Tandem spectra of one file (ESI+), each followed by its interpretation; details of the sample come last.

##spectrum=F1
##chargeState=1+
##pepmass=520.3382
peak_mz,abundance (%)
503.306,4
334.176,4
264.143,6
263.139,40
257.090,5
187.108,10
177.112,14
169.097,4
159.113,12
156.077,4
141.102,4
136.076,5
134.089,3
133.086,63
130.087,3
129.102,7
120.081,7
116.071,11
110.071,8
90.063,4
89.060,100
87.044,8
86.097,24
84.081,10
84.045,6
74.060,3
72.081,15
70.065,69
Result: Candidate ion formulas, none certain: C28H46N3O6+ (100% of fragment height). Fragments with one fitting formula: 120.081 C8H10N+, 116.071 C5H10NO2+, 89.060 C4H9O2+, 87.044 C4H7O2+, 86.097 C5H12N+, 84.081 C5H10N+, 84.045 C4H6NO+, 72.081 C4H10N+, 70.065 C4H8N+. RT 2.4 min.

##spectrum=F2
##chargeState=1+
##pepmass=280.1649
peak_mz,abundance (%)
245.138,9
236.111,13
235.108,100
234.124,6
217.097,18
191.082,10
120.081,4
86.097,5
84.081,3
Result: Ion formula probably C14H22N3O3+. Estimated probability 0.66. RT 2.4 min.
Peak assignments: 86.097 C5H12N+; 191.082 C10H11N2O2+ (loss of C4H11NO); 217.097 C12H13N2O2+ (loss of C2H9NO); 234.124 C12H16N3O2+ (loss of C2H6O); 235.108 C12H15N2O3+ (loss of C2H7N)

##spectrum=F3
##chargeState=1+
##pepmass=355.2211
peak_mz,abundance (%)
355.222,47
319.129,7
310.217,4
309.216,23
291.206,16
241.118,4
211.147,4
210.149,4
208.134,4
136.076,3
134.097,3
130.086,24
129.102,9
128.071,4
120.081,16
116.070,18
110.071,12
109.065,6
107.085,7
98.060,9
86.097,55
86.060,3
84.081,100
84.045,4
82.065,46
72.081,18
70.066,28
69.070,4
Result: Ion C18H31N2O5+, likely [M+H]+ of C18H30N2O5; structure open. Estimated probability 0.76. RT 2.4 min.
Peak assignments: 70.066 C4H8N+; 72.081 C4H10N+; 82.065 C5H8N+; 84.081 C5H10N+; 86.097 C5H12N+; 98.060 C5H8NO+; 107.085 C8H11+; 109.065 C7H9O+; 116.070 C5H10NO2+; 120.081 C8H10N+; 128.071 C6H10NO2+; 129.102 C6H13N2O+; 130.086 C6H12NO2+; 208.134 C12H18NO2+; 291.206 C17H27N2O2+ (loss of CH2O2 + H2O); 309.216 C17H29N2O3+ (loss of CH2O2); 355.222 C18H31N2O5+ (precursor)

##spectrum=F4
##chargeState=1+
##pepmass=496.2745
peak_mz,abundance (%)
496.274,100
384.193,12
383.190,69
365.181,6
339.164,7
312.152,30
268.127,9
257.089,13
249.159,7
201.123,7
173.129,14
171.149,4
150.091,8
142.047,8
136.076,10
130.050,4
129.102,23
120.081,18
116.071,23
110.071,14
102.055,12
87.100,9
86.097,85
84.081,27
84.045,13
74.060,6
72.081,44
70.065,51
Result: Ion formula probably C21H39N5NaO7+. This ion alone may not settle the call. Estimated probability 0.62. RT 2.4 min.
Peak assignments: 70.065 C4H8N+; 72.081 C4H10N+; 74.060 C3H8NO+; 84.045 C4H6NO+; 84.081 C5H10N+; 86.097 C5H12N+; 102.055 C4H8NO2+; 110.071 C5H8N3+; 116.071 C5H10NO2+; 120.081 C8H10N+; 129.102 C6H13N2O+; 130.050 C5H8NO3+; 136.076 C8H10NO+; 142.047 C4H9NNaO3+; 150.091 C9H12NO+; 171.149 C9H19N2O+; 173.129 C8H17N2O2+; 201.123 C9H17N2O3+; 496.274 C21H39N5NaO7+ (precursor)

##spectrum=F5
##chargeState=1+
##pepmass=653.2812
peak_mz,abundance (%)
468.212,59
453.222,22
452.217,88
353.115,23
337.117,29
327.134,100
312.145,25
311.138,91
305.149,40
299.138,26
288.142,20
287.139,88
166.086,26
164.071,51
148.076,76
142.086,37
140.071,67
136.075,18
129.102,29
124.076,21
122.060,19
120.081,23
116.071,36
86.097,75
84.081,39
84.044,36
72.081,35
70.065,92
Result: Fragments with one fitting formula: 120.081 C8H10N+, 116.071 C5H10NO2+, 86.097 C5H12N+, 84.081 C5H10N+, 84.044 C4H6NO+, 72.081 C4H10N+, 70.065 C4H8N+. RT 2.4 min.

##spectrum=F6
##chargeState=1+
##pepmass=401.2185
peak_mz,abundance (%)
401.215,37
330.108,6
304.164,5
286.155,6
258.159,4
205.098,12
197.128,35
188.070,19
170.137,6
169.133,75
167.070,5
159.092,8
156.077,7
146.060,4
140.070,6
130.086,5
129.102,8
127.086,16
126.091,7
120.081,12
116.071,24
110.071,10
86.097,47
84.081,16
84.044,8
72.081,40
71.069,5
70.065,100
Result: Ion formula probably C21H29N4O4+. Estimated probability 0.52. RT 2.4 min.
Peak assignments: 70.065 C4H8N+; 72.081 C4H10N+; 84.044 C4H6NO+; 84.081 C5H10N+; 86.097 C5H12N+; 110.071 C5H8N3+; 116.071 C5H10NO2+; 120.081 C8H10N+; 126.091 C7H12NO+; 127.086 C6H11N2O+; 129.102 C6H13N2O+; 130.086 C6H12NO2+; 146.060 C9H8NO+; 156.077 C6H10N3O2+; 159.092 C10H11N2+; 167.070 C9H11O3+; 169.133 C9H17N2O+; 188.070 C11H10NO2+; 197.128 C10H17N2O2+; 205.098 C11H13N2O2+; 258.159 C15H20N3O+; 286.155 C16H20N3O2+; 304.164 C16H22N3O3+ (loss of C5H7NO); 401.215 C21H29N4O4+ (precursor)

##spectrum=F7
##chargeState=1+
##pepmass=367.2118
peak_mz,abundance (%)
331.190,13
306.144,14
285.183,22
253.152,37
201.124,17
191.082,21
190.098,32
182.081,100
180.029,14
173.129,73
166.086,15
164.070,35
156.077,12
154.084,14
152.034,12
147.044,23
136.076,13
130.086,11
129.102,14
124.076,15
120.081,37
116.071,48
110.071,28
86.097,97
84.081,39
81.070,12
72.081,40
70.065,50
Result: Candidate ion formulas, none certain: C21H27N4O2+ (91% of fragment height). Mass differences fit 2 H2O to 331.190. Fragments with one fitting formula: 120.081 C8H10N+, 116.071 C5H10NO2+, 86.097 C5H12N+, 84.081 C5H10N+, 81.070 C6H9+, 72.081 C4H10N+, 70.065 C4H8N+. RT 2.4 min.

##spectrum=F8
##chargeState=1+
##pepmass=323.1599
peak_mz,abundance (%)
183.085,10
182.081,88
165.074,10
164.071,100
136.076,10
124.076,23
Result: Ion formula probably C16H23N2O5+. Estimated probability 0.51. RT 2.4 min.
Peak assignments: 124.076 C7H10NO+; 136.076 C8H10NO+; 164.071 C9H10NO2+; 182.081 C9H12NO3+

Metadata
Organism or sample type: Mus musculus
MS platform: Q Exactive
Study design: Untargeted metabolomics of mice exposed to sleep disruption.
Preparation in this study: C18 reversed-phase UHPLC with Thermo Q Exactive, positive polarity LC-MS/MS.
Strain: C57BL/6N
Treatment: sleep disruption (group not specified)
Method: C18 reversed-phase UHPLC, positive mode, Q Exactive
Title: ONR MouseStudy
